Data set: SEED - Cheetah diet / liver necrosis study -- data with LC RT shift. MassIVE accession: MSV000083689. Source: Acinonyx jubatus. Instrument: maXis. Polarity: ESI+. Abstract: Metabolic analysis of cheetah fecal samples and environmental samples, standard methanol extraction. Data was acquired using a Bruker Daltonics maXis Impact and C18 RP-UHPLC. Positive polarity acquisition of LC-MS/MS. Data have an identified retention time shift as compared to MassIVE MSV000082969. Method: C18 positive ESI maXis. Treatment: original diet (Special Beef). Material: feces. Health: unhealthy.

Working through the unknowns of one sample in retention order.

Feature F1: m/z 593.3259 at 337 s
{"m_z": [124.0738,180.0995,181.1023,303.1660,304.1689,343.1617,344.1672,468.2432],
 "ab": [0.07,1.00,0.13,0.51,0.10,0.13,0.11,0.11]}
Tentative composition C33H45N4O6+. This scan alone may not settle the call.
Peaks: 468.2432 = C26H34N3O5+ loss of C7H11NO
Possible structures for C33H44N4O6 [M+H]+ (probability): 43% Urobilinogen, CCC1=C(C)C(Cc2[nH]c(Cc3[nH]c(CC4NC(=O)C(C)=C4CC)c(C)c3CCC(=O)O)c(CCC(=O)O)c2C)NC1=O; 4% CCC1=C(C)C(Cc2[nH]c(Cc3[nH]c(CC4NC(=O)C(CC)=C4C)c(C)c3CCC(=O)O)c(CCC(=O)O)c2C)NC1=O; 53% other

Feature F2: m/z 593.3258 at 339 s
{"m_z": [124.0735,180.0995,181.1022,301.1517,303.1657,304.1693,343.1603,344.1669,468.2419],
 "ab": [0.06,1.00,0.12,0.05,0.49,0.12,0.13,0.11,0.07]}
Ion C33H45N4O6+, likely [M+H]+ of C33H44N4O6; structure open. This scan alone may not settle the call.
Peaks: 468.2419 = C27H34NO6+ loss of C6H11N3
Possible structures for C33H44N4O6 [M+H]+ (probability): 49% Urobilinogen, CCC1=C(C)C(Cc2[nH]c(Cc3[nH]c(CC4NC(=O)C(C)=C4CC)c(C)c3CCC(=O)O)c(CCC(=O)O)c2C)NC1=O; 4% CCC1=C(C)C(Cc2[nH]c(Cc3[nH]c(CC4NC(=O)C(CC)=C4C)c(C)c3CCC(=O)O)c(CCC(=O)O)c2C)NC1=O; 47% other

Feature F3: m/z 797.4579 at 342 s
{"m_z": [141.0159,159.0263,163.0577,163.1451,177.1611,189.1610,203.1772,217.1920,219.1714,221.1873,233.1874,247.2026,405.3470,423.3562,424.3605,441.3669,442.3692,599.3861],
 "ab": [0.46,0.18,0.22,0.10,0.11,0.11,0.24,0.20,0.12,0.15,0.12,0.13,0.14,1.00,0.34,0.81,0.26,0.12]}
Tentatively Soyasaponin III, CC1(C)CC(O)C2(C)CCC3(C)C(=CCC4C5(C)CCC(OC6OC(C(=O)O)C(O)C(O)C6OC6OC(CO)C(O)C(O)C6O)C(C)(CO)C5CCC43C)C2C1 or a related isomer (C42H68O14, [M+H]+).
Peaks: 141.0159 = C6H5O4+; 163.0577 = C6H11O5+; 177.1611 = C13H21+; 189.1610 = C14H21+; 203.1772 = C15H23+; 217.1920 = C16H25+; 219.1714 = C15H23O+; 221.1873 = C15H25O+; 233.1874 = C16H25O+; 247.2026 = C17H27O+; 405.3470 = C30H45+; 423.3562 = C30H47O+; 441.3669 = C30H49O2+; 599.3861 = C36H55O7+ loss of C6H14O7
Possible structures for C42H68O14 [M+H]+ (probability): 69% Soyasaponin III, CC1(C)CC(O)C2(C)CCC3(C)C(=CCC4C5(C)CCC(OC6OC(C(=O)O)C(O)C(O)C6OC6OC(CO)C(O)C(O)C6O)C(C)(CO)C5CCC43C)C2C1; 7% CC1(C)CC2C3=CCC4C5(C)CCC(OC6OC(C(=O)O)C(O)C(O)C6OC6OC(CO)C(O)C(O)C6O)C(C)(CO)C5CCC4(C)C3(C)CCC2(C)CC1O; 24% other

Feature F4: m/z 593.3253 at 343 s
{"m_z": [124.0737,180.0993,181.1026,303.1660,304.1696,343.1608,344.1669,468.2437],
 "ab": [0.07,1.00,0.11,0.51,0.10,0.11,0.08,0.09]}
Ion C33H45N4O6+, likely [M+H]+ of C33H44N4O6; structure open. This scan alone may not settle the call.
Peaks: 468.2437 = C26H34N3O5+ loss of C7H11NO
Possible structures for C33H44N4O6 [M+H]+ (probability): 45% Urobilinogen, CCC1=C(C)C(Cc2[nH]c(Cc3[nH]c(CC4NC(=O)C(C)=C4CC)c(C)c3CCC(=O)O)c(CCC(=O)O)c2C)NC1=O; 4% CCC1=C(C)C(Cc2[nH]c(Cc3[nH]c(CC4NC(=O)C(CC)=C4C)c(C)c3CCC(=O)O)c(CCC(=O)O)c2C)NC1=O; 51% other

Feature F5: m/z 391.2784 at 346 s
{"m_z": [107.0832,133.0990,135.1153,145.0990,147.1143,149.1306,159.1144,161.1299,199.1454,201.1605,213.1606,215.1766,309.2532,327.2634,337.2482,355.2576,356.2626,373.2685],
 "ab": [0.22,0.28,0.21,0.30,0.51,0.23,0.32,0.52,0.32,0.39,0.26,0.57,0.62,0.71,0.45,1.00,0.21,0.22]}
Precursor loses H2O to 373.2685, 2 H2O to 355.2576, 3 H2O to 337.2482, CH2O2 + H2O to 327.2634. Tentative formulas, best first: C19H39N2O6+ (score 0.60, explains 84%). If right, neutral C19H38N2O6, [M+H]+. Under C19H39N2O6+: peaks explained: 373.2685 C19H37N2O5+, 355.2576 C19H35N2O4+, 337.2482 C19H33N2O3+, 327.2634 C18H35N2O3+, 309.2532 C18H33N2O2+, 201.1605 C10H21N2O2+, 159.1144 C12H15+, 149.1306 C11H17+, 145.0990 C11H13+, 135.1153 C10H15+, 133.0990 C10H13+. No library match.

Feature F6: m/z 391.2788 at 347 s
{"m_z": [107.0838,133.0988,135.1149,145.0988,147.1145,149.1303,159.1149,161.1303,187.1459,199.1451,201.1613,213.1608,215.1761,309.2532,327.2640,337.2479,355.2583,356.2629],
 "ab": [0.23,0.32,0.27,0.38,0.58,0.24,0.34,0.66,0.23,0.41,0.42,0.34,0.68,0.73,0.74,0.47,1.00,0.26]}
Ion C24H39O4+, likely [M+H]+ of C24H38O4; structure open. This scan alone may not settle the call.
Peaks: 107.0838 = C8H11+; 133.0988 = C10H13+; 135.1149 = C10H15+; 145.0988 = C11H13+; 147.1145 = C11H15+; 149.1303 = C11H17+; 159.1149 = C12H15+; 161.1303 = C12H17+; 187.1459 = C14H19+; 199.1451 = C15H19+ loss of C9H20O4; 201.1613 = C15H21+ loss of C9H18O4; 213.1608 = C16H21+ loss of C8H18O4; 215.1761 = C16H23+ loss of C8H16O4; 309.2532 = C23H33+ loss of CH6O4; 327.2640 = C23H35O+ loss of CH2O2 + H2O; 337.2479 = C24H33O+ loss of 3 H2O; 355.2583 = C24H35O2+ loss of 2 H2O
Possible structures for C24H38O4 [M+H]+ (probability): 30% Apocholic acid, CC(CCC(=O)O)C1CCC2=C3CCC4CC(O)CCC4(C)C3CC(O)C21C; 7% CC(CCC(=O)O)C1CCC2C3CCC4CCCCC4(C)C3C(=O)C(O)C12C; 5% 3beta-Hydroxy-11-oxo-5beta-cholan-24-oic Acid, CC(CCC(=O)O)C1CCC2C3CCC4CC(O)CCC4(C)C3C(=O)CC12C; 4% 3a,7k-chenodeoxy-cholic-acid, CC(CCC(=O)O)C1CCC2C3C(=O)CC4CC(O)CCC4(C)C3CCC12C; 54% other

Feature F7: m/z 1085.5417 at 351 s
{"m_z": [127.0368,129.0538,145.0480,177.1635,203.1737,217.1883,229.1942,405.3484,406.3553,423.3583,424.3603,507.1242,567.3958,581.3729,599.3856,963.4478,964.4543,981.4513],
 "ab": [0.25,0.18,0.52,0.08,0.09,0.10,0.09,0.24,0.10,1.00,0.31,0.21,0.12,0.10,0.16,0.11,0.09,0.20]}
Tentatively CC1=C(O)C(=O)CC(OC2CC(C)(C)CC3C4=CCC5C6(C)CCC(OC7OC(C(=O)O)C(O)C(O)C7OC7OC(CO)C(O)C(O)C7OC7OC(CO)C(O)C(O)C7O)C(C)(CO)C6CCC5(C)C4(C)CCC23C)O1 or a related isomer (C54H84O22, [M+H]+).
Peaks: 127.0368 = C6H7O3+; 129.0538 = C6H9O3+; 145.0480 = C6H9O4+; 177.1635 = C13H21+; 229.1942 = C17H25+; 405.3484 = C30H45+; 423.3583 = C30H47O+; 599.3856 = C36H55O7+; 963.4478 = C45H71O22+ loss of C9H14
Possible structures for C54H84O22 [M+H]+ (probability): 69% CC1=C(O)C(=O)CC(OC2CC(C)(C)CC3C4=CCC5C6(C)CCC(OC7OC(C(=O)O)C(O)C(O)C7OC7OC(CO)C(O)C(O)C7OC7OC(CO)C(O)C(O)C7O)C(C)(CO)C6CCC5(C)C4(C)CCC23C)O1; 31% other

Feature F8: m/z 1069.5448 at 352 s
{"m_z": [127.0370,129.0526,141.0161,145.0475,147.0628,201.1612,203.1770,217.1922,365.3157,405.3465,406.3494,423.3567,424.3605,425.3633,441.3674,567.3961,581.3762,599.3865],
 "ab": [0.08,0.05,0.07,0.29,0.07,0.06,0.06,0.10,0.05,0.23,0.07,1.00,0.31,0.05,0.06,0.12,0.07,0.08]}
Likely Soyasaponin bg, CC1=C(O)C(=O)CC(OC2CC(C)(C)CC3C4=CCC5C6(C)CCC(OC7OC(C(=O)O)C(O)C(O)C7OC7OC(CO)C(O)C(O)C7OC7OC(C)C(O)C(O)C7O)C(C)(CO)C6CCC5(C)C4(C)CCC23C)O1 or a close isomer (C54H84O21, [M+H]+).
Peaks: 127.0370 = C6H7O3+; 129.0526 = C6H9O3+; 141.0161 = C6H5O4+; 145.0475 = C6H9O4+; 147.0628 = C6H11O4+; 201.1612 = C15H21+; 203.1770 = C15H23+; 217.1922 = C16H25+; 365.3157 = C27H41+; 405.3465 = C30H45+; 423.3567 = C30H47O+; 441.3674 = C30H49O2+; 599.3865 = C36H55O7+
Possible structures for C54H84O21 [M+H]+ (probability): 72% Soyasaponin bg, CC1=C(O)C(=O)CC(OC2CC(C)(C)CC3C4=CCC5C6(C)CCC(OC7OC(C(=O)O)C(O)C(O)C7OC7OC(CO)C(O)C(O)C7OC7OC(C)C(O)C(O)C7O)C(C)(CO)C6CCC5(C)C4(C)CCC23C)O1; 28% other

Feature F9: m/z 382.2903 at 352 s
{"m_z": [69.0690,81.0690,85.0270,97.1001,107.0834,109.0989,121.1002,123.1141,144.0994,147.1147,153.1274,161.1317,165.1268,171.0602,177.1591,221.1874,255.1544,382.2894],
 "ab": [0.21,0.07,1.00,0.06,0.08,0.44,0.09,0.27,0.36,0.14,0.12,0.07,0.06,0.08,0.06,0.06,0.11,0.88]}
Ion formula C22H40NO4+; adduct and structure open. This scan alone may not settle the call.
Peaks: 69.0690 = C5H9+; 81.0690 = C6H9+; 85.0270 = C4H5O2+; 97.1001 = C7H13+; 107.0834 = C8H11+; 109.0989 = C8H13+; 121.1002 = C9H13+; 147.1147 = C11H15+; 153.1274 = C10H17O+; 161.1317 = C12H17+; 165.1268 = C11H17O+; 221.1874 = C15H25O+ loss of C7H15NO3; 382.2894 = C22H40NO4+ precursor

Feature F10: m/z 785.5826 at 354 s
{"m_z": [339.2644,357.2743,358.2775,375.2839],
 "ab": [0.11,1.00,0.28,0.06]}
Ion formula C48H81O8+; adduct and structure open. This scan alone may not settle the call.
Peaks: 339.2644 = C24H35O+; 357.2743 = C24H37O2+; 375.2839 = C24H39O3+
Possible structures for C24H40O4 [2M+H]+ (probability): 30% Deoxycholic acid, CC(CCC(=O)O)C1CCC2C3CCC4CC(O)CCC4(C)C3CC(O)C12C; 12% ChenoDeoxyCholic acid, CC(CCC(=O)O)C1CCC2C3C(O)CC4CC(O)CCC4(C)C3CCC12C; 5% Hyodeoxycholic acid, CC(CCC(=O)O)C1CCC2C3CC(O)C4CC(O)CCC4(C)C3CCC12C; 4% CC(CCC(=O)O)C1CCC2C3CCC4CC(O)CCC4(C)C3C(O)CC12C; 3% 1beta,3alpha-Dihydroxy-5beta-cholan-24-oic Acid, CC(CCC(=O)O)C1CCC2C3CCC4CC(O)CC(O)C4(C)C3CCC12C; 46% other

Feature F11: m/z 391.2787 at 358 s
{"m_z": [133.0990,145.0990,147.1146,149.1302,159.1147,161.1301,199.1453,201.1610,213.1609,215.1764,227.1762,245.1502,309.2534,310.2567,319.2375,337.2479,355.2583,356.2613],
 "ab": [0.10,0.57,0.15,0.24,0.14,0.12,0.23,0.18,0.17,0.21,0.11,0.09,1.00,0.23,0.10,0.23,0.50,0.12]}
Ion C24H39O4+, likely [M+H]+ of C24H38O4; structure open. Likely class: Steroids and steroid derivatives. This scan alone may not settle the call.
Peaks: 133.0990 = C10H13+; 145.0990 = C11H13+; 147.1146 = C11H15+; 149.1302 = C11H17+; 159.1147 = C12H15+; 161.1301 = C12H17+; 199.1453 = C15H19+ loss of C9H20O4; 201.1610 = C15H21+ loss of C9H18O4; 213.1609 = C16H21+ loss of C8H18O4; 215.1764 = C16H23+ loss of C8H16O4; 227.1762 = C17H23+ loss of C7H16O4; 245.1502 = C16H21O2+ loss of C8H18O2; 309.2534 = C23H33+ loss of CH6O4; 319.2375 = C24H31+ loss of H8O4; 337.2479 = C24H33O+ loss of 3 H2O; 355.2583 = C24H35O2+ loss of 2 H2O
Possible structures for C24H38O4 [M+H]+ (probability): 30% Apocholic acid, CC(CCC(=O)O)C1CCC2=C3CCC4CC(O)CCC4(C)C3CC(O)C21C; 7% CC(CCC(=O)O)C1CCC2C3CCC4CCCCC4(C)C3C(=O)C(O)C12C; 5% 3beta-Hydroxy-11-oxo-5beta-cholan-24-oic Acid, CC(CCC(=O)O)C1CCC2C3CCC4CC(O)CCC4(C)C3C(=O)CC12C; 4% 3a,7k-chenodeoxy-cholic-acid, CC(CCC(=O)O)C1CCC2C3C(=O)CC4CC(O)CCC4(C)C3CCC12C; 54% other

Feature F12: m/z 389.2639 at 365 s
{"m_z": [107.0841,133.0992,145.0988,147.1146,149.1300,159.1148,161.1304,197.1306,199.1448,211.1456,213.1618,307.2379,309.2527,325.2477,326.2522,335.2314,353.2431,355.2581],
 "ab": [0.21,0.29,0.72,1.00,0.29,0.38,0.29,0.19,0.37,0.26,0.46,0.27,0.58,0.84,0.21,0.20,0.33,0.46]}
[M+H]+ of C24H36O4; best candidate, uncertain: 3,12-Diketocholanic acid, CC(CCC(=O)O)C1CCC2C3CCC4CC(=O)CCC4(C)C3CC(=O)C12C. This scan alone may not settle the call.
Peaks: 107.0841 = C8H11+; 133.0992 = C10H13+; 145.0988 = C11H13+; 147.1146 = C11H15+; 159.1148 = C12H15+; 161.1304 = C12H17+; 197.1306 = C15H17+ loss of C9H20O4; 211.1456 = C16H19+ loss of C8H18O4; 213.1618 = C16H21+ loss of C8H16O4; 307.2379 = C23H31+ loss of CH6O4; 325.2477 = C23H33O+ loss of CH2O2 + H2O; 353.2431 = C24H33O2+ loss of 2 H2O
Possible structures for C24H36O4 [M+H]+ (probability): 62% 3,12-Diketocholanic acid, CC(CCC(=O)O)C1CCC2C3CCC4CC(=O)CCC4(C)C3CC(=O)C12C; 3% 7,12-Dioxo-5beta-cholan-24-oic acid, CC(CCC(=O)O)C1CCC2C3C(=O)CC4CCCCC4(C)C3CC(=O)C12C; 35% other

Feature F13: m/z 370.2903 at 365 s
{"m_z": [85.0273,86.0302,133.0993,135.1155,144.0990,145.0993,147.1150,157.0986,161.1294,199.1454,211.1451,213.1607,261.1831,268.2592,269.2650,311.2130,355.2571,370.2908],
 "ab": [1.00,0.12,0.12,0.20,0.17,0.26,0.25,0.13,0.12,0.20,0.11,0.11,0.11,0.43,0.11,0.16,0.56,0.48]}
Ion formula C21H40NO4+; adduct and structure open. This scan alone may not settle the call.

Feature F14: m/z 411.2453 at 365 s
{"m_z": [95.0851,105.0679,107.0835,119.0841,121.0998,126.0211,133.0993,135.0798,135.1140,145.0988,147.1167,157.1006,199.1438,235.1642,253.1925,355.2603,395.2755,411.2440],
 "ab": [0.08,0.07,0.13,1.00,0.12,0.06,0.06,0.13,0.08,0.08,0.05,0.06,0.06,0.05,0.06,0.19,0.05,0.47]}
[M+Na]+ of C24H36O4; best candidate, uncertain: 3,12-Diketocholanic acid, CC(CCC(=O)O)C1CCC2C3CCC4CC(=O)CCC4(C)C3CC(=O)C12C. This scan alone may not settle the call.
Peaks: 95.0851 = C7H11+; 135.0798 = C9H11O+; 147.1167 = C11H15+; 157.1006 = C12H13+; 235.1642 = C13H24NaO2+ loss of C11H12O2
Possible structures for C24H36O4 [M+Na]+ (probability): 53% 3,12-Diketocholanic acid, CC(CCC(=O)O)C1CCC2C3CCC4CC(=O)CCC4(C)C3CC(=O)C12C; 5% CC(C=CC(=O)O)C1CCC2C3C(=O)CC4CC(O)CCC4(C)C3CCC12C; 42% other

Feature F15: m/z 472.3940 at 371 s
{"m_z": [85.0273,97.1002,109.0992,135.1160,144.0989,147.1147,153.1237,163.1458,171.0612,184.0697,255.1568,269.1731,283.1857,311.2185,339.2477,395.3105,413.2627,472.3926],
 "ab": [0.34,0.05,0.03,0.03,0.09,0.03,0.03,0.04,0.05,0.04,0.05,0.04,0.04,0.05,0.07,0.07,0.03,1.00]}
Tentative composition C27H54NO5+. This scan alone may not settle the call.
Peaks: 85.0273 = C4H5O2+; 97.1002 = C7H13+; 109.0992 = C8H13+; 135.1160 = C10H15+; 147.1147 = C11H15+; 163.1458 = C12H19+; 255.1568 = C14H23O4+; 395.3105 = C24H43O4+ loss of C3H11NO; 472.3926 = C27H54NO5+ precursor

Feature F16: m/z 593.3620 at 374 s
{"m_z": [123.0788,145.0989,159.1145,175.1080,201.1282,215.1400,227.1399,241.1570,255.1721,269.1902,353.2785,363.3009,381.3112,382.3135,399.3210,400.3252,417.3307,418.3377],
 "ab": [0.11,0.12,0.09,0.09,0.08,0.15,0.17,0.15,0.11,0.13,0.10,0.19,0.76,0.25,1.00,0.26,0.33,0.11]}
Ion C33H53O9+, likely [M+H]+ of C33H52O9; structure open.
Peaks: 123.0788 = C8H11O+; 145.0989 = C11H13+; 159.1145 = C12H15+; 201.1282 = C14H17O+; 215.1400 = C15H19O+; 227.1399 = C16H19O+; 241.1570 = C17H21O+; 255.1721 = C18H23O+; 269.1902 = C19H25O+; 353.2785 = C25H37O+; 363.3009 = C27H39+; 381.3112 = C27H41O+; 399.3210 = C27H43O2+ loss of C6H10O7; 417.3307 = C27H45O3+ loss of C6H8O6

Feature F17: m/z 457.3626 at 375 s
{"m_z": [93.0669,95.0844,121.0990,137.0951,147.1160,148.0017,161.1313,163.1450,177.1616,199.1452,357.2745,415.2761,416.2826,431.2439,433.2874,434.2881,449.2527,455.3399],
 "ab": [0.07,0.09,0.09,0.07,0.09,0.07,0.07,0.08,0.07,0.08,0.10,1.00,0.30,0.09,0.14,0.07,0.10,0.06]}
Ion formula C30H49O3+; adduct and structure open. This scan alone may not settle the call. Some main peaks are unassigned, so the spectrum may be mixed.

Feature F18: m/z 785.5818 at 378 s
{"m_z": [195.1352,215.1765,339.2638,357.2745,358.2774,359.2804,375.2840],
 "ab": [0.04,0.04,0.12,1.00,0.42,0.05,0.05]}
Tentative composition C48H81O8+. This scan alone may not settle the call.
Peaks: 195.1352 = C12H19O2+; 215.1765 = C16H23+; 339.2638 = C24H35O+; 357.2745 = C24H37O2+; 375.2840 = C24H39O3+
Possible structures for C24H40O4 [2M+H]+ (probability): 30% Deoxycholic acid, CC(CCC(=O)O)C1CCC2C3CCC4CC(O)CCC4(C)C3CC(O)C12C; 70% other

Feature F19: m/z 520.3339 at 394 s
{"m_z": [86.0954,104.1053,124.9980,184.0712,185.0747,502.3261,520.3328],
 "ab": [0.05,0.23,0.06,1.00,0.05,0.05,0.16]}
Tentatively the lipid LPC 18:2 (C26H50NO7P, [M+H]+).
Peaks: 86.0954 = C5H12N+; 104.1053 = C5H14NO+; 124.9980 = C2H6O4P+; 184.0712 = C5H15NO4P+; 502.3261 = C26H49NO6P+ loss of H2O; 520.3328 = C26H51NO7P+ precursor

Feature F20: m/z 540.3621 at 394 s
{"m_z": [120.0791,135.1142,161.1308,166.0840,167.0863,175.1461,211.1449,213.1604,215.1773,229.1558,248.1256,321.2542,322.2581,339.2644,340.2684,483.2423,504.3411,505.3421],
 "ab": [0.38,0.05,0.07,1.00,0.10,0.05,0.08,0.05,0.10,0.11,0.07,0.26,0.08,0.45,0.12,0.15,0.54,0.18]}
Likely Phe-DCA, CC(CCC(=O)NC(Cc1ccccc1)C(=O)O)C1CCC2C3CCC4CC(O)CCC4(C)C3CC(O)C12C (C33H49NO5, [M+H]+).
Peaks: 120.0791 = C8H10N+ phenylalanine immonium; 161.1308 = C12H17+; 166.0840 = C9H12NO2+ (*NC(Cc1ccccc1)C(=O)O); 175.1461 = C13H19+; 211.1449 = C16H19+; 215.1773 = C16H23+; 229.1558 = C16H21O+; 248.1256 = C14H18NO3+ (*C(C)CCC(=O)NC(Cc1ccccc1)C(=O)O); 321.2542 = C24H33+; 339.2644 = C24H35O+; 504.3411 = C33H46NO3+ loss of 2 H2O
Possible structures for C33H49NO5 [M+H]+ (probability): 73% Phe-DCA, CC(CCC(=O)NC(Cc1ccccc1)C(=O)O)C1CCC2C3CCC4CC(O)CCC4(C)C3CC(O)C12C; 4% Phenylalanine conjugated chenodeoxycholic acid, CC(CCC(=O)NC(Cc1ccccc1)C(=O)O)C1CCC2C3C(O)CC4CC(O)CCC4(C)C3CCC12C; 23% other

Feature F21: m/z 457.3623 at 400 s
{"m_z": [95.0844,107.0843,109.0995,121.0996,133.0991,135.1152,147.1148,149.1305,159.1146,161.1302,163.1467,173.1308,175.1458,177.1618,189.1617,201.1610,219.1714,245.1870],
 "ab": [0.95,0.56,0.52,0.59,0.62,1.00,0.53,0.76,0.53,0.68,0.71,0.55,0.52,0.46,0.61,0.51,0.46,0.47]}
Tentative composition C30H49O3+. This scan alone may not settle the call.
Peaks: 95.0844 = C7H11+; 107.0843 = C8H11+; 109.0995 = C8H13+; 121.0996 = C9H13+; 133.0991 = C10H13+; 135.1152 = C10H15+; 147.1148 = C11H15+; 149.1305 = C11H17+; 159.1146 = C12H15+; 161.1302 = C12H17+; 163.1467 = C12H19+; 173.1308 = C13H17+; 175.1458 = C13H19+; 177.1618 = C13H21+; 189.1617 = C14H21+; 201.1610 = C15H21+; 219.1714 = C15H23O+; 245.1870 = C17H25O+

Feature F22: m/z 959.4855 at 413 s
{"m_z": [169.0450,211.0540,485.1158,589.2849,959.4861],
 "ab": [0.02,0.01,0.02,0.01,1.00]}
Ion C49H76NaO17+, likely [M+Na]+ of C49H76O17; structure open. Another ion of the same compound would help confirm this.
Peaks: 169.0450 = C6H10NaO4+; 959.4861 = C49H76NaO17+ precursor

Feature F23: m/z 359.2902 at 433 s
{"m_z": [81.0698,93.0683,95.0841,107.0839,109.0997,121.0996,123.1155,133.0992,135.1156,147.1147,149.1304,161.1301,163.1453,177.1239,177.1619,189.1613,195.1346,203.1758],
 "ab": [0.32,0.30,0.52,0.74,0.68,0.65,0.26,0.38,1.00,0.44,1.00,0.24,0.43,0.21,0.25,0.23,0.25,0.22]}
Tentative composition C24H39O2+. This scan alone may not settle the call.
Peaks: 81.0698 = C6H9+; 93.0683 = C7H9+; 95.0841 = C7H11+; 107.0839 = C8H11+; 109.0997 = C8H13+; 121.0996 = C9H13+; 123.1155 = C9H15+; 133.0992 = C10H13+; 135.1156 = C10H15+; 147.1147 = C11H15+; 149.1304 = C11H17+; 161.1301 = C12H17+ loss of C12H22O2; 177.1619 = C13H21+ loss of C11H18O2; 189.1613 = C14H21+ loss of C10H18O2
Possible structures for C24H40O3 [M+H-H2O]+ (probability): 39% Lithocholic acid, CC(CCC(=O)O)C1CCC2C3CCC4CC(O)CCC4(C)C3CCC12C; 3% CC(CCC(=O)O)C1CCC2C3CCC4CCCC(O)C4(C)C3CCC12C; 3% CC(CCC1CCC2C3CCC4CC(O)CCC4(C)C3CCC12C)C(=O)O; 55% other

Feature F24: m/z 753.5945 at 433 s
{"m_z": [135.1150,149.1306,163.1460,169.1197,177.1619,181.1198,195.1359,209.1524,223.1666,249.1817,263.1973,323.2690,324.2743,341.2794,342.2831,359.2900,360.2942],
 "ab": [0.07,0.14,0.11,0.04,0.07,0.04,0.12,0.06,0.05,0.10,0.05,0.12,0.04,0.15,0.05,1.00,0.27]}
Tentative composition C48H81O6+. This scan alone may not settle the call.
Peaks: 135.1150 = C10H15+; 149.1306 = C11H17+; 163.1460 = C12H19+; 169.1197 = C10H17O2+; 177.1619 = C13H21+; 181.1198 = C11H17O2+; 195.1359 = C12H19O2+; 209.1524 = C13H21O2+; 223.1666 = C14H23O2+; 249.1817 = C16H25O2+; 263.1973 = C17H27O2+; 323.2690 = C24H35+; 341.2794 = C24H37O+; 359.2900 = C24H39O2+

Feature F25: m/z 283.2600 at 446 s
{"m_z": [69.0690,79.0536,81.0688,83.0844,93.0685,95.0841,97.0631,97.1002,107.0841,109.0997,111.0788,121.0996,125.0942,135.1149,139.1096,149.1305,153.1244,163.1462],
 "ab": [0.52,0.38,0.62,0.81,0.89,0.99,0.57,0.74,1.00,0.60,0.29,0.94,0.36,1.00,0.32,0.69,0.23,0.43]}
Ion C18H35O2+, likely [M+H]+ of C18H34O2; structure open.
Peaks: 69.0690 = C5H9+; 79.0536 = C6H7+; 81.0688 = C6H9+; 83.0844 = C6H11+; 93.0685 = C7H9+ loss of C11H26O2; 95.0841 = C7H11+ loss of C11H24O2; 97.0631 = C6H9O+ loss of C12H26O; 97.1002 = C7H13+ loss of C11H22O2; 107.0841 = C8H11+ loss of C10H24O2; 109.0997 = C8H13+ loss of C10H22O2; 111.0788 = C7H11O+ loss of C11H24O; 121.0996 = C9H13+ loss of C9H22O2; 125.0942 = C8H13O+ loss of C10H22O; 135.1149 = C10H15+ loss of C8H20O2; 139.1096 = C9H15O+ loss of C9H20O; 149.1305 = C11H17+ loss of C7H18O2
